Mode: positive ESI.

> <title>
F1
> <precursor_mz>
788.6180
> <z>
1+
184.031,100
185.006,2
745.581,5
Likely formula C44H86NO8P ([M+H]+, ion C44H87NO8P+). Elutes at 22.8 min.

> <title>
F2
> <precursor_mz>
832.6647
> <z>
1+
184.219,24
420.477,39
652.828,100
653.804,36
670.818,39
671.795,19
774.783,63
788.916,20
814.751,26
Tentative composition C48H91NNaO8+. This ion alone may not settle the call. Elutes at 23.6 min.

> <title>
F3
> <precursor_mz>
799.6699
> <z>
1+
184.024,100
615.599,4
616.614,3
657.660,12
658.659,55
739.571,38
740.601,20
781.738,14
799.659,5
Tentative composition C46H92N2O6P+. Elutes at 22.8 min.

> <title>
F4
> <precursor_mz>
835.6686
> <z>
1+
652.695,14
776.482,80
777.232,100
Ion formula C47H93N2NaO6P+; adduct and structure open. A better scan would help confirm this. Much of the strong signal is not assigned to this ion. Elutes at 23.4 min.

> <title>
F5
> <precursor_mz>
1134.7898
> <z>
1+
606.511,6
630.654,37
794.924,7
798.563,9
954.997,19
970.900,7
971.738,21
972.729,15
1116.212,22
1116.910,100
Tentative composition C60H112NO18+. A better scan would help confirm this. Elutes at 22.9 min.

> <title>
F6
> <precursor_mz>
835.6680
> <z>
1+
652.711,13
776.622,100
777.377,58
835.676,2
Ion formula C47H93N2NaO6P+; adduct and structure open. A better scan would help confirm this. Elutes at 23.6 min.

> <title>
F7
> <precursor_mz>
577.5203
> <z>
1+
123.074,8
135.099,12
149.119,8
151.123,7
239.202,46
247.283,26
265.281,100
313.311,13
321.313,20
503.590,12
Tentative composition C37H69O4+. Much of the strong signal is not assigned to this ion. Elutes at 23.4 min.

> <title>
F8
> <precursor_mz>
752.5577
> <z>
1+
95.086,10 [C7H11+]
120.966,59
145.998,14 [C2H6NNaO3P+]
164.009,100 [C2H8NNaO4P+]
307.300,34 [C21H39O+]
441.238,27 [C21H39NaO6P+]
589.557,34
611.538,26 [C39H72NaO3+]
709.516,96 [C39H75NaO7P+ (loss of C2H5N)]
752.557,14 [C41H80NNaO7P+ precursor]
Likely formula C41H80NO7P ([M+Na]+, ion C41H80NNaO7P+). A better scan would help confirm this. Elutes at 23.2 min.

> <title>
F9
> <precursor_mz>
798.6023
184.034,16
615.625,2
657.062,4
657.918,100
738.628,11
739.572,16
Tentative composition C45H85NO8P+. Much of the strong signal is not assigned to this ion. Elutes at 22.8 min.

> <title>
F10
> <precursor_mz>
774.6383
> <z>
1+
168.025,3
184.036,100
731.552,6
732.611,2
Tentative composition C44H89NO7P+. A better scan would help confirm this. Elutes at 23.2 min.

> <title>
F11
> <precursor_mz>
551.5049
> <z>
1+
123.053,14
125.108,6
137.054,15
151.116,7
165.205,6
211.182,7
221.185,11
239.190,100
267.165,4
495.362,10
Ion formula C35H67O4+; adduct and structure open. A better scan would help confirm this. Elutes at 23.3 min.

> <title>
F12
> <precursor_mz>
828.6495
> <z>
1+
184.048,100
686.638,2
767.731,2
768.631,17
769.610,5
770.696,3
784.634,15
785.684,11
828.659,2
Tentative composition C47H91NO8P+. A better scan would help confirm this. Elutes at 22.9 min.

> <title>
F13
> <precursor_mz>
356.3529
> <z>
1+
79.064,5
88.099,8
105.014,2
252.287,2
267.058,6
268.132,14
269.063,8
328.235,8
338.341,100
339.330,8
Ion formula C22H46NO2+; adduct and structure open. Elutes at 23.0 min.

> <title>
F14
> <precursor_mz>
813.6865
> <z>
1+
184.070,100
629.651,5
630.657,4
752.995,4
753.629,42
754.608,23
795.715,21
Tentative composition C47H94N2O6P+. Elutes at 23.3 min.

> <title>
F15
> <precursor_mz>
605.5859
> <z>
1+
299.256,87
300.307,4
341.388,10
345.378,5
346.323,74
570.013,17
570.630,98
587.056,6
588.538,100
Reads as inorganic or metal-containing ion. A better scan would help confirm this. Elutes at 22.8 min.

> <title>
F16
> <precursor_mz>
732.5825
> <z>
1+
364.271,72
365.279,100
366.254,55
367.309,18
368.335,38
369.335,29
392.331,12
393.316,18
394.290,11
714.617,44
Tentative composition C41H81NO7P+. What was isolated is the M+2 isotope of that ion. Elutes at 23.1 min.

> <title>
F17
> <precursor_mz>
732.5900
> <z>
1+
184.074,62 [C5H15NO4P+]
339.290,59 [C21H39O3+]
340.294,100
341.297,60
367.321,23 [C23H43O3+]
368.325,41
369.328,31
393.296,13
394.299,10
591.573,83 [C39H75O3+]
Tentative composition C41H83NO7P+. Class: Glycerophospholipids. Elutes at 23.3 min.

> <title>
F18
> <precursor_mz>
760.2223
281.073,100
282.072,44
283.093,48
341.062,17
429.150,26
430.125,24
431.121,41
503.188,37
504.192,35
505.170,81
Reads as siloxane background ion. A better scan would help confirm this. Elutes at 22.9 min.

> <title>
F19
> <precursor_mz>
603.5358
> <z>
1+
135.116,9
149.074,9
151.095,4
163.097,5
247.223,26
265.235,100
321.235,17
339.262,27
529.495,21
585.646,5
Tentative composition C39H71O4+. Much of the strong signal is not assigned to this ion. Elutes at 23.5 min.

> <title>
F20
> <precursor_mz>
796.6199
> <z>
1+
97.101,2
146.982,73 [C2H5NaO4P+]
591.572,53
613.555,25
736.536,4
737.547,100 [C41H79NaO7P+ (loss of C3H9N)]
796.611,15
Tentative composition C44H88NNaO7P+. Class: Glycerophospholipids. Elutes at 23.0 min.

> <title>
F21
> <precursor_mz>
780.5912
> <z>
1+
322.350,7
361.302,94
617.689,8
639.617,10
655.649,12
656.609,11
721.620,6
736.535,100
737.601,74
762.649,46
Tentative composition C45H83NO7P+. Elutes at 23.3 min.

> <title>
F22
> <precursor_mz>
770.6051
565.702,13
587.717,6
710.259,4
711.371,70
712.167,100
Tentative composition C44H85NO7P+. Much of the strong signal is not assigned to this ion. Elutes at 22.9 min.

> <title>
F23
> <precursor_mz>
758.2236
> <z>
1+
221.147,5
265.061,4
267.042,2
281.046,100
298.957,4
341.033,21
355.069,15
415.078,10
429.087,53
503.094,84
Reads as siloxane background ion. A better scan would help confirm this. Elutes at 22.9 min.

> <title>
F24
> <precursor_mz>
730.5767
266.316,3
339.319,26
364.265,100 [C25H34NO+]
364.874,3
367.349,41
392.313,89
420.346,8
712.621,29
Tentative composition C41H81NO7P+. A better scan would help confirm this. Elutes at 23.4 min.

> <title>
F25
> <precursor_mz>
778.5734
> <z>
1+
120.966,59
164.009,96 [C2H8NNaO4P+]
262.254,16 [C18H32N+]
279.269,34 [C19H35O+]
495.286,26 [C25H45NaO6P+]
615.573,28
637.554,36 [C41H74NaO3+]
653.605,17
735.532,100 [C41H77NaO7P+ (loss of C2H5N)]
778.566,32 [C43H82NNaO7P+ precursor]
Likely formula C43H82NO7P ([M+Na]+, ion C43H82NNaO7P+). Elutes at 23.3 min.

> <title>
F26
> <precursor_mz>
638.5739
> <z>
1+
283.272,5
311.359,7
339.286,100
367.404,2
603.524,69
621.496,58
Tentative composition C39H76NO5+. Elutes at 23.5 min.

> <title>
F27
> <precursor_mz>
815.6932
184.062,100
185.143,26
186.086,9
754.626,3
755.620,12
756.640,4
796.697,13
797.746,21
Tentative composition C47H94N2O6P+. What was isolated is the M+2 isotope of that ion. Elutes at 23.4 min.

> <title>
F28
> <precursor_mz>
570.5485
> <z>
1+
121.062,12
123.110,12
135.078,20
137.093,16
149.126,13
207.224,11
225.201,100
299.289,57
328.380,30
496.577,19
Tentative composition C35H72NO4+. A better scan would help confirm this. Much of the strong signal is not assigned to this ion. Elutes at 22.8 min.

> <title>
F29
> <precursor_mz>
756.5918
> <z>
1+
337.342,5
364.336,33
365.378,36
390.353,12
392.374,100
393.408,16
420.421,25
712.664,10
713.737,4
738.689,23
Tentative composition C43H83NO7P+. A better scan would help confirm this. Much of the strong signal is not assigned to this ion. Elutes at 23.4 min.

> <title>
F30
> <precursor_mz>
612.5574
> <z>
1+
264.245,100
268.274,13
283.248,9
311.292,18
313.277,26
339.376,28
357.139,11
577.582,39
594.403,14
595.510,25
Tentative composition C37H74NO5+. Elutes at 23.6 min.

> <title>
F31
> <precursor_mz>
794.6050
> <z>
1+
95.086,6 [C7H11+]
146.982,100 [C2H5NaO4P+]
164.009,6 [C2H8NNaO4P+]
279.269,12 [C19H35O+]
307.300,20 [C21H39O+]
589.557,19 [C39H73O3+]
611.539,15
653.549,7
735.532,69 [C41H77NaO7P+ (loss of C3H9N)]
794.605,9 [C44H86NNaO7P+ precursor]
Tentatively the lipid PC O-36:2 (C44H86NO7P, [M+Na]+). Elutes at 22.9 min.

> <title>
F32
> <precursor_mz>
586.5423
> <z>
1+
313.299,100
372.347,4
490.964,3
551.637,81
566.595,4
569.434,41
Ion formula C35H72NO5+; adduct and structure open. A better scan would help confirm this. Much of the strong signal is not assigned to this ion. Elutes at 23.4 min.

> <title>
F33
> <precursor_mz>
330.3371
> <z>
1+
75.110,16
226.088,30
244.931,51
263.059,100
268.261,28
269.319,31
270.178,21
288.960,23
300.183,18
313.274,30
Tentative composition C20H44NO2+. Much of the strong signal is not assigned to this ion. Elutes at 22.8 min.

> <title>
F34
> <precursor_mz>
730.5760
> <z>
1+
266.318,5
339.334,6
367.430,100 [C26H55+]
392.303,22
418.334,4
712.578,28
Tentative composition C41H81NO7P+. Elutes at 23.0 min.

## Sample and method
Organism or sample type: Homo sapiens
Acquired on: LTQ Orbitrap Velos
Sample: strain: HEK293T; treatment: viral protein orf8 plasmid; time: 48 h; material: cells
Dataset: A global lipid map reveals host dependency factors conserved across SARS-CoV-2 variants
